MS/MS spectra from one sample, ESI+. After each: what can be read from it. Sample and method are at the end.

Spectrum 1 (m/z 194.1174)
- 58.066 | 19.9 = C3H8N+
- 71.952 | 27.0
- 107.049 | 4.1 = C7H7O+ (loss of C4H9NO)
- 111.968 | 5.3
- 112.978 | 6.9
- 129.979 | 3.8
- 130.989 | 12.8
- 135.044 | 63.1 = C8H7O2+ (loss of C3H9N)
- 194.117 | 100.0 = C11H16NO2+ precursor
Assignment: C11H16NO2+; most likely C11H16NO2 as [M]+. No structure assigned. Confidence 0.81. Retention time: 4.2 min.
Candidates for C11H16NO2 [M]+, with the chance of each: (4-carboxyphenyl)methyl-trimethylazanium, C[N+](C)(C)Cc1ccc(C(=O)O)cc1: 0.48; (3-carboxyphenyl)methyl-trimethylazanium, C[N+](C)(C)Cc1cccc(C(=O)O)c1: 0.03; something else: 0.49

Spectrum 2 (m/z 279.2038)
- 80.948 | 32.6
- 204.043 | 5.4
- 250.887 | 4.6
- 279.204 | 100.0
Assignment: Ion formula probably C14H28N2NaO2+. This ion alone may not settle the call. Retention time: 4.1 min.

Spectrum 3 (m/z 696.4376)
- 87.044 | 23.5 = C4H7O2+
- 89.060 | 100.0 = C4H9O2+ (piece *CCOCCO)
- 131.070 | 5.8 = C6H11O3+
- 133.086 | 50.5 = C6H13O3+ (piece *CCOCCOCCO)
- 177.112 | 8.1 = C8H17O4+ (piece *CCOCCOCCOCCO)
Assignment: [M+NH4]+ of C30H62O16, probably HO-PEG15-OH, OCCOCCOCCOCCOCCOCCOCCOCCOCCOCCOCCOCCOCCOCCOCCO. Confidence 0.89. Retention time: 3.2 min.
Candidates for C30H62O16 [M+NH4]+, with the chance of each: HO-PEG15-OH, OCCOCCOCCOCCOCCOCCOCCOCCOCCOCCOCCOCCOCCOCCOCCO: 0.89; something else: 0.11

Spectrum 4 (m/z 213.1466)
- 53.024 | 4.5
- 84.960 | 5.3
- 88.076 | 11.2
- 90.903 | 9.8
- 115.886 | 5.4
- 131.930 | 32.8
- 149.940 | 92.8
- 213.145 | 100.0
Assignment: Likely inorganic or metal-containing ion. Confidence 0.80. Retention time: 4.0 min.

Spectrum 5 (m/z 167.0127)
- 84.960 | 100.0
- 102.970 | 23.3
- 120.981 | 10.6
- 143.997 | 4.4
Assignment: Likely inorganic or metal-containing ion. Confidence 0.80. Retention time: 4.1 min.

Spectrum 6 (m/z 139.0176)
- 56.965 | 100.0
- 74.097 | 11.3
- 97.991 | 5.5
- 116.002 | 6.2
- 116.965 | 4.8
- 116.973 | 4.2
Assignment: Likely inorganic or metal-containing ion. Confidence 0.80. Retention time: 3.7 min.

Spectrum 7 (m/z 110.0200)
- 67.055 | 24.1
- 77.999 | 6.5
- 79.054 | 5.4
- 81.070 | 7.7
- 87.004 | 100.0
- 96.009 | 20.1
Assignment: Probably not a sample metabolite as such: magnesium adduct ion, MgC2H4N3O+. This scan alone may not settle the call. Confidence 0.90. Retention time: 3.3 min.

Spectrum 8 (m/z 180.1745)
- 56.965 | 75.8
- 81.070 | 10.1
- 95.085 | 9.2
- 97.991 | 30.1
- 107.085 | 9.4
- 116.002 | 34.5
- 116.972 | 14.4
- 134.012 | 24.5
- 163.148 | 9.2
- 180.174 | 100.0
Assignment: Ion formula C12H22N+; adduct and structure open. This ion alone may not settle the call. Some main peaks are unassigned, so the spectrum may be mixed. Retention time: 4.3 min.

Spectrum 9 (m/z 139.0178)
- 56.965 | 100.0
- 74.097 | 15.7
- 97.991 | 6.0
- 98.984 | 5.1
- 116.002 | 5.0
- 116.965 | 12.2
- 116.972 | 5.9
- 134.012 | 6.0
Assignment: Likely inorganic or metal-containing ion. Confidence 0.80. Retention time: 3.2 min.

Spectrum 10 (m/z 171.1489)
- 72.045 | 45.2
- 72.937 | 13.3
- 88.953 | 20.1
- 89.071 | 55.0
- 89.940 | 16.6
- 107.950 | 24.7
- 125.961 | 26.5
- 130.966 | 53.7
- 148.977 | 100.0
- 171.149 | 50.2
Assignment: Ion formula probably C9H19N2O+. Some main peaks are unassigned, so the spectrum may be mixed. Retention time: 3.7 min.

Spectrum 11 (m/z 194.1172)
- 58.066 | 17.6 = C3H8N+
- 71.952 | 22.9
- 107.049 | 3.8 = C7H7O+ (loss of C4H9NO)
- 111.968 | 5.6
- 112.978 | 5.6
- 130.989 | 11.0
- 135.044 | 67.3 = C8H7O2+ (loss of C3H9N)
- 194.117 | 100.0 = C11H16NO2+ precursor
Assignment: C11H16NO2+; most likely C11H16NO2 as [M]+. No structure assigned. Confidence 0.81. Retention time: 3.7 min.
Candidates for C11H16NO2 [M]+, with the chance of each: (4-carboxyphenyl)methyl-trimethylazanium, C[N+](C)(C)Cc1ccc(C(=O)O)cc1: 0.48; (3-carboxyphenyl)methyl-trimethylazanium, C[N+](C)(C)Cc1cccc(C(=O)O)c1: 0.03; something else: 0.49

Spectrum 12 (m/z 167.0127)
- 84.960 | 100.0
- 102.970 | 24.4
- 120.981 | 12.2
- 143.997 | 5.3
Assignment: Likely inorganic or metal-containing ion. Confidence 0.80. Retention time: 3.6 min.

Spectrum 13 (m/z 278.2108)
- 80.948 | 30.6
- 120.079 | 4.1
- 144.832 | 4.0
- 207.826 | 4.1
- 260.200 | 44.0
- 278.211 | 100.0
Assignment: Ion formula probably C17H28NO2+. Retention time: 3.8 min.

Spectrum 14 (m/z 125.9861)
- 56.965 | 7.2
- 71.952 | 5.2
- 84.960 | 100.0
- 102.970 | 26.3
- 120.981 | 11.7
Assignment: Probably not a sample metabolite as such: calcium adduct ion, CaC3H4NO2+. Confidence 0.65. Retention time: 3.9 min.

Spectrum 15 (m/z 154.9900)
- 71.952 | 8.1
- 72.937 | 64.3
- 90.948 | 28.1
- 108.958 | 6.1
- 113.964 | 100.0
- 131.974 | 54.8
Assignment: Likely inorganic or metal-containing ion. Confidence 0.80. Retention time: 3.7 min.

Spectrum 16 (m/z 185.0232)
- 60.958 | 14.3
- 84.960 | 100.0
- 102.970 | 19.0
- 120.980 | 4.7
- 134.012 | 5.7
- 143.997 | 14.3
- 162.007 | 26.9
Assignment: Probably not a sample metabolite as such: calcium adduct ion, CaC5H9N2O3+. Confidence 0.93. Retention time: 4.0 min.

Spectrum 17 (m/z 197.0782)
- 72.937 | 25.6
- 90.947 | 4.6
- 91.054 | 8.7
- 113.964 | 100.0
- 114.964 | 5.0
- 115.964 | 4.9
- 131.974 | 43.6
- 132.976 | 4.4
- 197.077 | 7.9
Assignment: Likely inorganic or metal-containing ion. Confidence 0.80. Retention time: 3.4 min.

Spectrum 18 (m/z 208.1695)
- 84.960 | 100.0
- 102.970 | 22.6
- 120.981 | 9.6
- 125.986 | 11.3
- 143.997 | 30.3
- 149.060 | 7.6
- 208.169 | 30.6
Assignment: Ion formula probably C13H22NO+. This scan alone may not settle the call. Some main peaks are unassigned, so the spectrum may be mixed. Retention time: 4.2 min.

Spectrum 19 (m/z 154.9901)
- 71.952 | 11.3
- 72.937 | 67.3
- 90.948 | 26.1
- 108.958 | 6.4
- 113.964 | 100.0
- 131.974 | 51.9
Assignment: Likely inorganic or metal-containing ion. Confidence 0.80. Retention time: 4.2 min.

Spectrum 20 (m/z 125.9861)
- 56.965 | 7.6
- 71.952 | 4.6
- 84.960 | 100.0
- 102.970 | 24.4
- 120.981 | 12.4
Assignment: Probably not a sample metabolite as such: calcium adduct ion, CaC3H4NO2+. Confidence 0.65. Retention time: 3.3 min.

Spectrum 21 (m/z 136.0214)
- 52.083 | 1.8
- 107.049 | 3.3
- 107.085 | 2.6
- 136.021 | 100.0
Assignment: Ion formula probably C7H6NS+. Retention time: 3.7 min.

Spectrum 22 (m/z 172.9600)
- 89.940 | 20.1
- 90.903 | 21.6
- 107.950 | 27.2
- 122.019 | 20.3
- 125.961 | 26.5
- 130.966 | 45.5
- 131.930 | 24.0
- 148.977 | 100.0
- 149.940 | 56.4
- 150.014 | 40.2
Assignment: Likely inorganic or metal-containing ion. Confidence 0.80. Retention time: 3.8 min.

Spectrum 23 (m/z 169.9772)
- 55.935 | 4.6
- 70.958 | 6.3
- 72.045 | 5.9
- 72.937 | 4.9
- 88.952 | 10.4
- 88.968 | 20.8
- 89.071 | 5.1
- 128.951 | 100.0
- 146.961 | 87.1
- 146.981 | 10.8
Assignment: Likely inorganic or metal-containing ion. Confidence 0.80. Retention time: 4.1 min.

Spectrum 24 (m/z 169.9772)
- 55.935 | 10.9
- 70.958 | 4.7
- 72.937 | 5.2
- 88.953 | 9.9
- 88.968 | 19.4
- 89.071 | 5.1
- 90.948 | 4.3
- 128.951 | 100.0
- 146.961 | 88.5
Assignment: Likely inorganic or metal-containing ion. Confidence 0.80. Retention time: 3.5 min.

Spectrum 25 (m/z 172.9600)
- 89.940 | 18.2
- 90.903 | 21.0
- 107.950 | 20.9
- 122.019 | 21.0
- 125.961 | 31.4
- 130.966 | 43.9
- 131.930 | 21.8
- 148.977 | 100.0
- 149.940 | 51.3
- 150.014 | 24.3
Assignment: Likely inorganic or metal-containing ion. Confidence 0.80. Retention time: 3.3 min.

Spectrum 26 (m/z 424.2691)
- 72.462 | 6.7
- 83.133 | 6.1
- 91.914 | 7.2
- 94.548 | 6.9
- 135.575 | 6.3
- 189.511 | 7.1
- 260.201 | 99.9 = C17H26NO+
- 277.653 | 7.4
- 307.576 | 6.9
- 424.269 | 100.0 = C23H38NO6+ precursor
Assignment: Ion formula probably C23H38NO6+. This scan alone may not settle the call. Confidence 0.89. Retention time: 3.5 min.

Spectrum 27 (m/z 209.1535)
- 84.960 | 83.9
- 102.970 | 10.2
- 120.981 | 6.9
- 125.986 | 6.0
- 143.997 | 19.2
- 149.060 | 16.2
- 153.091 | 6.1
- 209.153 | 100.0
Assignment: Ion formula C13H21O2+; adduct and structure open. This scan alone may not settle the call. Retention time: 4.2 min.

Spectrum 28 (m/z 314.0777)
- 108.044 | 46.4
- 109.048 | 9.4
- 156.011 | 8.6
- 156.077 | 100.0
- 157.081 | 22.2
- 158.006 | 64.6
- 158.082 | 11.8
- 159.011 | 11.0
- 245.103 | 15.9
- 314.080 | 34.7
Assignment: No annotation. Retention time: 3.6 min.

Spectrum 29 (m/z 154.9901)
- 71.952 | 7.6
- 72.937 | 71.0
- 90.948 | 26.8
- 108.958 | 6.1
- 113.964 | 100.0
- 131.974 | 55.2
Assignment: Likely inorganic or metal-containing ion. Confidence 0.80. Retention time: 3.2 min.

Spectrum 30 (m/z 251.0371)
- 109.028 | 29.7 = C6H5O2+
- 111.044 | 21.4 = C6H7O2+
- 121.039 | 8.9
- 156.995 | 100.0 = C6H5O3S+ (piece *S(=O)(=O)c1ccc(O)cc1)
- 251.037 | 59.3 = C12H11O4S+ precursor
Assignment: [M+H]+ of C12H10O4S, probably Bisphenol S, O=S(=O)(c1ccc(O)cc1)c1ccc(O)cc1. Class: Benzene and substituted derivatives. Confidence 0.78. Retention time: 3.4 min.
Candidates for C12H10O4S [M+H]+, with the chance of each: Bisphenol S, O=S(=O)(c1ccc(O)cc1)c1ccc(O)cc1: 0.78; something else: 0.22

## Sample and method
Mass spectrometer: Q Exactive
Run type: blank
Method: C18 positive mode Q Exactive
Study: ONR Primary - Human-Plasma
Accession: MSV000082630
